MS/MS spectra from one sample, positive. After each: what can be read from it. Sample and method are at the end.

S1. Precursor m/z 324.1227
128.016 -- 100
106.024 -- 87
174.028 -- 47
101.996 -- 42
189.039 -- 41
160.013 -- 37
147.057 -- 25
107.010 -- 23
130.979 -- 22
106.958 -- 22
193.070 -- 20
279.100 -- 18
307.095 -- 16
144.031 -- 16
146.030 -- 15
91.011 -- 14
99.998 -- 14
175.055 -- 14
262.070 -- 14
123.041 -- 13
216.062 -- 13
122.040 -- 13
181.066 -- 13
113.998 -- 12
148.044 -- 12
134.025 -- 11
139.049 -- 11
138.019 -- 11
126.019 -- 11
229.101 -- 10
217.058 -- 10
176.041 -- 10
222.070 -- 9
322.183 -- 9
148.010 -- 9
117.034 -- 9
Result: Neutral losses: NH3 to 307.095, CH3NO to 279.100. No formula scored well. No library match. Retention time: 86 s.

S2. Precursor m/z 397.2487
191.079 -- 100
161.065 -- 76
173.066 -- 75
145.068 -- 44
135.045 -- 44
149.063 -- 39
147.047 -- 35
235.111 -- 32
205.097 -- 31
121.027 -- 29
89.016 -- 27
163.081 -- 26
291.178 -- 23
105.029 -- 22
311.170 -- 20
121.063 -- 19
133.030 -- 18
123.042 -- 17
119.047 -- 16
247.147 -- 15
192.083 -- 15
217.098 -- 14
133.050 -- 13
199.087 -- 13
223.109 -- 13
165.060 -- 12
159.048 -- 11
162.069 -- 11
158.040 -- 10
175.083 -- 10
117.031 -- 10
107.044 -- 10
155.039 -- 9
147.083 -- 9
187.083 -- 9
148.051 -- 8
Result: Small ions: 133.050 C6H5N4+. No formula scored well. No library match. Retention time: 190 s.

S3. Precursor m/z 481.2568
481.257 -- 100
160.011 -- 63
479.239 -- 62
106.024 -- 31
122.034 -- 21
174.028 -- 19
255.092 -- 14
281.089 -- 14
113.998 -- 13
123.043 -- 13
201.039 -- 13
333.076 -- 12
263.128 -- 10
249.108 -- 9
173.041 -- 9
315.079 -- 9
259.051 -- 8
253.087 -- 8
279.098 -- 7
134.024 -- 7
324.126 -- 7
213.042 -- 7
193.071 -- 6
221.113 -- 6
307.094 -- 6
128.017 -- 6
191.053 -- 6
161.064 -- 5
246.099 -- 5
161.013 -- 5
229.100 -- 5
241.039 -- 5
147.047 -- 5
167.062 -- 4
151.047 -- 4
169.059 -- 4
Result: Ion formula probably C27H38NaO6+. Another ion of the same compound would help confirm this. Retention time: 146 s.

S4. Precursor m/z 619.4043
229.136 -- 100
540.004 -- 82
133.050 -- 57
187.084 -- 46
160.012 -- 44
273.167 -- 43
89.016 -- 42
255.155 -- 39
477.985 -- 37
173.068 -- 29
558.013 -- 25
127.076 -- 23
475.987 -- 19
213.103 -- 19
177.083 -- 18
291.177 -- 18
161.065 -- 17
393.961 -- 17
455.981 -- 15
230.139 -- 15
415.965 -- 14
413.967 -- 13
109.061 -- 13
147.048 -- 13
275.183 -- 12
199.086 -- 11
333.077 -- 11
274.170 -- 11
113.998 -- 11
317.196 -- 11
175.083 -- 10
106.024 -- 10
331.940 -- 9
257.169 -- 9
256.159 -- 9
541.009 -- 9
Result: Small ions: 133.050 C6H5N4+, 127.076 C7H11O2+. No formula scored well. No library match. Retention time: 187 s.

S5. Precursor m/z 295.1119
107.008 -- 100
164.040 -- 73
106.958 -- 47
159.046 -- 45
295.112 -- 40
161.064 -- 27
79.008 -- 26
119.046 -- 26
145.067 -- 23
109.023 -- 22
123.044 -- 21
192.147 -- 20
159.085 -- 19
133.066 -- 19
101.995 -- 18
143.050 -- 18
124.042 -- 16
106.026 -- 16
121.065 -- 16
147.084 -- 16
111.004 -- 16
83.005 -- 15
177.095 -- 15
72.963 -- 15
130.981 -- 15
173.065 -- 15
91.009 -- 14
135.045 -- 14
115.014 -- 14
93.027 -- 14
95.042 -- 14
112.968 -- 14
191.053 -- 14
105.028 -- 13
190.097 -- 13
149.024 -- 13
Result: Small ions: 123.044 C7H7O2+, 121.065 C8H9O+. No formula scored well. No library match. Retention time: 155 s.

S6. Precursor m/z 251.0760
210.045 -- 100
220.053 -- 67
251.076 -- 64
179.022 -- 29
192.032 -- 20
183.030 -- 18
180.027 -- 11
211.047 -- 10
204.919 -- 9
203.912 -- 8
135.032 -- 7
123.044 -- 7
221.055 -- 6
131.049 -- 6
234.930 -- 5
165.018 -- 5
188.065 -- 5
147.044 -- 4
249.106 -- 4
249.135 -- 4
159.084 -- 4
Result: No formula scored well. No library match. Retention time: 93 s.

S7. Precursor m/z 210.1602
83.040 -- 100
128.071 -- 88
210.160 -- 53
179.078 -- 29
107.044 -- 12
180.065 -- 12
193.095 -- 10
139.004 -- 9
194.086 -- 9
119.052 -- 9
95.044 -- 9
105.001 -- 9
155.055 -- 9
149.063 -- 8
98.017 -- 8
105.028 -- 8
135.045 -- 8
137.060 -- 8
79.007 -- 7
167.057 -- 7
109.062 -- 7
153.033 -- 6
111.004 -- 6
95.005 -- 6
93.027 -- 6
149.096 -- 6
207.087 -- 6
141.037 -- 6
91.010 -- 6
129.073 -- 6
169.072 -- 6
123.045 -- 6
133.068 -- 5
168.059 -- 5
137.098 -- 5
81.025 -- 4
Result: Small ions: 149.096 C10H13O+. No formula scored well. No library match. Retention time: 197 s.

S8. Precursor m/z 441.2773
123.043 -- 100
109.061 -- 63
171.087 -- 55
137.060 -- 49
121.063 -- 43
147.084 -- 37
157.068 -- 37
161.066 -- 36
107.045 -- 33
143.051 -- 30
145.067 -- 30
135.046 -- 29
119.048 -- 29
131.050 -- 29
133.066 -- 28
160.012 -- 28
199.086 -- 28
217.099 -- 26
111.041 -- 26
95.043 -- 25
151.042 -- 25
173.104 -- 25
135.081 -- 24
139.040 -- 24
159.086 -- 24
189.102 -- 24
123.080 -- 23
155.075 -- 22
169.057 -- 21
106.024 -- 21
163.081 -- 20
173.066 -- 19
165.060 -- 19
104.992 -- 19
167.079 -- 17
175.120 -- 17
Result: Small ions: 137.060 C8H9O2+, 123.080 C8H11O+. No formula scored well. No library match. Retention time: 193 s.

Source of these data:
Source: Pseudo-nitzschia multistriata
Mass spectrometer: impact HD
Study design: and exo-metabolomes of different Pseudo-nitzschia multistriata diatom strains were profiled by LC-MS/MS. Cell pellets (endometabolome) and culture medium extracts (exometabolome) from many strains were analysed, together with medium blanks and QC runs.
Sample metadata: material: culture supernatant (exometabolome); extract: methanol; C18 solid phase extraction
Data set: Pseudo-nitzschia multistriata
